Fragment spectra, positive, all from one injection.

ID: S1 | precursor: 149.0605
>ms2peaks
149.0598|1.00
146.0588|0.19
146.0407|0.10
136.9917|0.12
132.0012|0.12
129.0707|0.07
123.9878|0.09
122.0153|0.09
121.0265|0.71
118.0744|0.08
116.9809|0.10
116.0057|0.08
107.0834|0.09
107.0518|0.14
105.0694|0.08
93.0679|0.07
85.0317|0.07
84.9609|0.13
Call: The ion is C9H9O2+. A better scan would help confirm this. Some main peaks are unassigned, so the spectrum may be mixed. Retention 9.2 min.

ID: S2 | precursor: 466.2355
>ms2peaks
464.1805|0.21
463.2662|0.04
463.1733|0.51
391.1841|0.08
389.1869|0.21 "C23H30ClO3+ loss of C2H7NO2"
267.0744|0.14
255.0764|0.05
253.0626|0.04 "C13H14ClO3+"
231.1362|0.04
201.0122|0.31
199.0158|1.00 "C9H8ClO3+"
177.1648|0.10 "C13H21+"
141.0928|0.05
140.0665|0.06
136.0406|0.09
135.1161|0.08
121.1010|0.07 "C9H13+"
95.0854|0.05 "C7H11+"
Call: Tentative composition C25H37ClNO5+. Confidence 0.59. Retention 9.2 min.
Ranked candidates for C25H33ClO5 [M+NH4]+: CC(=O)Oc1c(Cl)c(C)c(C=O)c(O)c1CC=C(C)CCC1(C)C(C)CCC(=O)C1C, p=0.40; other, p=0.60

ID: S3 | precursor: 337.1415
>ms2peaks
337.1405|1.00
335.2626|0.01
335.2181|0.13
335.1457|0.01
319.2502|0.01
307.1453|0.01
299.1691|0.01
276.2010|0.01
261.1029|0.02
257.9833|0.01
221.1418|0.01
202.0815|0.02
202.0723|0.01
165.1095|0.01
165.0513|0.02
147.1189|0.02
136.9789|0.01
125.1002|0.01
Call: The ion is C19H22NaO4+. This ion alone may not settle the call. Retention 9.3 min.

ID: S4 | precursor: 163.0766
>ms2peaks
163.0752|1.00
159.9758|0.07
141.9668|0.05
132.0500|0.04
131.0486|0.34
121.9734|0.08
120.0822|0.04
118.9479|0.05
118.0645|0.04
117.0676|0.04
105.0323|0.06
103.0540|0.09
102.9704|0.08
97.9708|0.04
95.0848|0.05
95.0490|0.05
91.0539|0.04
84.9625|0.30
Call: Precursor loses C2H4O2 to 103.0540. Fragments with one fitting formula: 103.0540 C8H7+, 91.0539 C7H7+. No confident formula. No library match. Retention 9.6 min.

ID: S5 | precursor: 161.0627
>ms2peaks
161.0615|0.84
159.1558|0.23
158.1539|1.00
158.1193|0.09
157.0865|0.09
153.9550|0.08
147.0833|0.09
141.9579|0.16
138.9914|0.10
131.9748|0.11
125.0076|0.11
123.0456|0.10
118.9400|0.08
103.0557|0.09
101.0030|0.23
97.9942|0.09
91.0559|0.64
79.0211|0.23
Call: No confident formula. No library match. Retention 9.7 min.

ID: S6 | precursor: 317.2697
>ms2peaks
281.2418|0.15
280.2344|0.21
279.2314|1.00
263.2392|0.12 "C18H31O+ loss of 3 H2O"
261.2225|0.19
243.2131|0.11
153.1275|0.14 "C10H17O+"
149.1326|0.11 "C11H17+"
135.1177|0.26 "C10H15+"
133.1014|0.12 "C10H13+"
127.1143|0.12
123.1161|0.13 "C9H15+"
113.0964|0.32 "C7H13O+"
109.1011|0.24 "C8H13+"
97.1005|0.15 "C7H13+"
95.0860|0.19 "C7H11+"
85.1017|0.11 "C6H13+"
81.0697|0.22 "C6H9+"
Call: Likely formula C18H36O4 ([M+H]+, ion C18H37O4+). Likely class: Fatty Acyls. Confidence 0.98. Retention 9.9 min.
Ranked candidates for C18H36O4 [M+H]+: 9,10-Dihydroxystearic acid, CCCCCCCCC(O)C(O)CCCCCCCC(=O)O, p=0.07; 2,12-dihydroxyoctadecanoic acid, CCCCCCC(O)CCCCCCCCCC(O)C(=O)O, p=0.05; 10,11-dihydroxy stearic acid, CCCCCCCC(O)C(O)CCCCCCCCC(=O)O, p=0.03; other, p=0.85

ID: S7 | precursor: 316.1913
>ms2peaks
316.1906|1.00 "C19H26NO3+ (precursor)"
280.2358|0.03
279.2315|0.13
261.2221|0.05
233.2272|0.03
155.1417|0.04
141.1273|0.05 "C9H17O+"
137.1325|0.03 "C10H17+"
135.1169|0.03 "C10H15+"
135.0449|0.11 "C8H7O2+"
123.1163|0.03 "C9H15+"
121.1009|0.03 "C9H13+"
109.1006|0.07 "C8H13+"
107.0842|0.03
98.0971|0.05 "C6H12N+"
95.0853|0.05 "C7H11+"
86.0957|0.07 "C5H12N+"
81.0710|0.06 "C6H9+"
Call: Likely formula C19H25NO3 ([M+H]+, ion C19H26NO3+). Confidence 0.76. Retention 10.3 min.
Ranked candidates for C19H25NO3 [M+H]+: piperettine, O=C(CCCCC=Cc1ccc2c(c1)OCO2)N1CCCCC1, p=0.30; other, p=0.70

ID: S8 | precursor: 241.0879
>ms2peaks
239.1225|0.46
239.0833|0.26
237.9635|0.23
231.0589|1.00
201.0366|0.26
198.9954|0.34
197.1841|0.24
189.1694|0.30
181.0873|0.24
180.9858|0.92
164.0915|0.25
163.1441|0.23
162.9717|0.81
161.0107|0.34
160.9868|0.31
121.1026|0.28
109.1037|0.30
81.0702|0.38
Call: Fragments with one fitting formula: 81.0702 C6H9+. No confident formula. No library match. Retention 10.8 min.

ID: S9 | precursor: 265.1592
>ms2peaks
263.1977|0.16
263.1364|0.10
262.1110|0.06
262.0806|0.04
242.0471|0.04
241.0869|0.07
217.0146|0.05
197.9753|0.07
179.9611|0.04
169.1055|0.10
162.1031|0.13
161.0963|0.42 "C11H13O+"
143.0857|0.26 "C11H11+"
123.1148|0.05
118.0727|0.10
117.0699|1.00 "C9H9+"
109.0995|0.05
91.0533|0.45
Call: Likely formula C19H20O ([M+H]+, ion C19H21O+). Confidence 0.79. Retention 11.4 min.

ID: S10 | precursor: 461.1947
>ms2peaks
461.1922|1.00 "C26H30NaO6+ (precursor)"
459.3106|0.02
459.1718|0.04
398.1140|0.02
381.1779|0.01
367.1013|0.01
342.1694|0.01
340.1512|0.02
303.0601|0.02
302.1420|0.02
301.1399|0.13 "C16H22NaO4+"
263.1528|0.02
200.0914|0.01
163.0370|0.02 "C7H8NaO3+"
161.0724|0.01
133.0924|0.01
125.0955|0.02 "C8H13O+"
123.0407|0.01
Call: Tentative composition C26H30NaO6+. A better scan would help confirm this. Confidence 0.64. Retention 11.4 min.
Ranked candidates for C26H30O6 [M+Na]+: Tomentosanol A, C=CC(C)(C)c1cc(C2COc3cc(O)c(CC=C(C)C)c(O)c3C2=O)c(OC)cc1O, p=0.16; other, p=0.84

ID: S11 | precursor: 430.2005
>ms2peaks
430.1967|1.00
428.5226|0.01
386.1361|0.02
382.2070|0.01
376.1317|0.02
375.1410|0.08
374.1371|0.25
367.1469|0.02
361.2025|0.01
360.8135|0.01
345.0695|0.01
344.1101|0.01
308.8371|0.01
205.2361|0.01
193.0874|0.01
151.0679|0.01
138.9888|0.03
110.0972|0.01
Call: Precursor loses C4H8 to 374.1371. Fragments with one fitting formula: 110.0972 C7H12N+. No confident formula. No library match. Retention 13.1 min.

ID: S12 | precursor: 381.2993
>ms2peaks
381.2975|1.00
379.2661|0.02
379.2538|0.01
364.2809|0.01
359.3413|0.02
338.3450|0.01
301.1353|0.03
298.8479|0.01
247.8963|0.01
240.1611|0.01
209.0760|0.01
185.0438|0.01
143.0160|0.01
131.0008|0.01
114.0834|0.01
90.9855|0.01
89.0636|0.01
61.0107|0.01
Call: The ion is C21H42NaO4+. This ion alone may not settle the call. Retention 14.6 min.

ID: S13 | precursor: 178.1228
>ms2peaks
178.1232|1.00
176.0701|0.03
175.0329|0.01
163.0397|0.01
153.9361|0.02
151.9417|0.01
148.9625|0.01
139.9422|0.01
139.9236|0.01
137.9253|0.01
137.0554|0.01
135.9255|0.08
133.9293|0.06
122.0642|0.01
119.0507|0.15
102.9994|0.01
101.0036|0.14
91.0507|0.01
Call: Tentative composition C11H16NO+. A better scan would help confirm this. Retention 15.0 min.

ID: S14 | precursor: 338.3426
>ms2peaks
338.3409|1.00 "C22H44NO+ (precursor)"
336.2221|0.01
335.2436|0.01
335.2252|0.01
335.1846|0.01
301.1397|0.01
299.3146|0.04
299.1583|0.01
298.3098|0.11 "C19H40NO+ loss of C3H4"
290.0694|0.01
279.1474|0.01
259.8560|0.01
258.2714|0.01
257.2676|0.08
256.2647|0.27 "C16H34NO+ loss of C6H10"
252.8772|0.01
88.0753|0.01 "C4H10NO+"
83.0864|0.01
Call: [M+H]+ of C22H43NO; probably N-cyclohexylhexadecanamide, CCCCCCCCCCCCCCCC(=O)NC1CCCCC1 or a near isomer. Likely class: Fatty Acyls. A better scan would help confirm this. Confidence 0.70. Retention 15.5 min.
Ranked candidates for C22H43NO [M+H]+: N-cyclohexylhexadecanamide, CCCCCCCCCCCCCCCC(=O)NC1CCCCC1, p=0.70; other, p=0.30

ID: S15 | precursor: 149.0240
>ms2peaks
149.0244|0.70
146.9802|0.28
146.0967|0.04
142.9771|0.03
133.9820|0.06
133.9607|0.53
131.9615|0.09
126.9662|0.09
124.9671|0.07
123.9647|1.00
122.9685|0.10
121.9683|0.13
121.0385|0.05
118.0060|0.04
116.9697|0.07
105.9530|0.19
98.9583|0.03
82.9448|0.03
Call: Reads as inorganic or metal-containing ion. A better scan would help confirm this. Confidence 0.77. Retention 15.8 min.

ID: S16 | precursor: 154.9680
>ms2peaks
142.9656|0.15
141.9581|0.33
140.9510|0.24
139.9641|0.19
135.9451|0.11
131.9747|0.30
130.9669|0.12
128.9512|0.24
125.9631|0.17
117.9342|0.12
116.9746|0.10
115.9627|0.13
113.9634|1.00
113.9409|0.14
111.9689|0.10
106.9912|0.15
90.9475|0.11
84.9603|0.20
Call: Reads as inorganic or metal-containing ion. Confidence 0.80. Retention 20.0 min.

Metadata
MS platform: Maxis II HD Bruker q-TOF
Material: NIH natural products library plate 15
Method: filtering window 7 Da
Title: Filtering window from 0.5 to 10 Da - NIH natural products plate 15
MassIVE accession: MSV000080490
